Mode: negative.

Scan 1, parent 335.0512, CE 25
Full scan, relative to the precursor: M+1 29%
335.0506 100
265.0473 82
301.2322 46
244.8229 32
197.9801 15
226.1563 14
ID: [M-H]- of C15H10F6O2: Bisphenol AF, Oc1ccc(C(c2ccc(O)cc2)(C(F)(F)F)C(F)(F)F)cc1, or an isomer much like it. Retention time: 19.9 min.

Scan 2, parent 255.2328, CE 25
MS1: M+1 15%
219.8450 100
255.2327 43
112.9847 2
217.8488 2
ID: Tentative composition C16H31O2-. Possibly formed in the source. Some main peaks are unassigned, so the spectrum may be mixed. Retention time: 20.1 min.

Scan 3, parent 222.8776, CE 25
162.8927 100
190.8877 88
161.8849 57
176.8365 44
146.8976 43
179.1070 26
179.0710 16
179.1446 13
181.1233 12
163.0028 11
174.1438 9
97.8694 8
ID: Likely inorganic or metal-containing ion. Confidence 0.80. The spectrum may be mixed. Retention time: 19.9 min.

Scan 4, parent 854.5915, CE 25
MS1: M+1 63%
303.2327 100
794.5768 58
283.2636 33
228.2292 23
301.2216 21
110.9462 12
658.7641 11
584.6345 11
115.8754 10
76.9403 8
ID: Composition C47H85NO10P-; not identified further. A better scan would help confirm this. Retention time: 19.9 min.

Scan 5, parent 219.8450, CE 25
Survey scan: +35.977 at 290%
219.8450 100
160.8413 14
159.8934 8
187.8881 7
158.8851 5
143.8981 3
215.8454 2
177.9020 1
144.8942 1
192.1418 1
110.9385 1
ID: Likely inorganic or metal-containing ion. A better scan would help confirm this. Confidence 0.78. Retention time: 19.8 min.

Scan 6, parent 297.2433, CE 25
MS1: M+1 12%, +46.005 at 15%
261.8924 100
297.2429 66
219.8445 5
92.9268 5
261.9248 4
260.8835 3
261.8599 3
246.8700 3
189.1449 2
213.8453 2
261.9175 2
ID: Tentative composition C18H33O3-. A better scan would help confirm this. Some main peaks are unassigned, so the spectrum may be mixed. Retention time: 20.0 min.

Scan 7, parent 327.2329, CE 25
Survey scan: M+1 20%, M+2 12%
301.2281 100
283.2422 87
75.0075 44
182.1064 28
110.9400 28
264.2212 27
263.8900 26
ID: Tentative composition C22H31O2-. Possibly formed in the source. Retention time: 19.9 min.

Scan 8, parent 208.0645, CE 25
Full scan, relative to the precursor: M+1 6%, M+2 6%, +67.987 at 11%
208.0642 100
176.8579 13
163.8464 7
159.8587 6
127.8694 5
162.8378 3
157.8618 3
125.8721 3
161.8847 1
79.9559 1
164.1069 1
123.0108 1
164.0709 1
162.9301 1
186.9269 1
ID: Likely inorganic or metal-containing ion. Confidence 0.80. Retention time: 20.0 min.

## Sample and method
Organism or sample type: Mus musculus
Acquired on: Thermo Q Exactive Plus Orbitrap
Genotype: wild type
Method: negative mode, reversed phase C18
Material: liver
Time: 3 h NAC
Treatment: 24 h fasting then N-acetylcysteine
This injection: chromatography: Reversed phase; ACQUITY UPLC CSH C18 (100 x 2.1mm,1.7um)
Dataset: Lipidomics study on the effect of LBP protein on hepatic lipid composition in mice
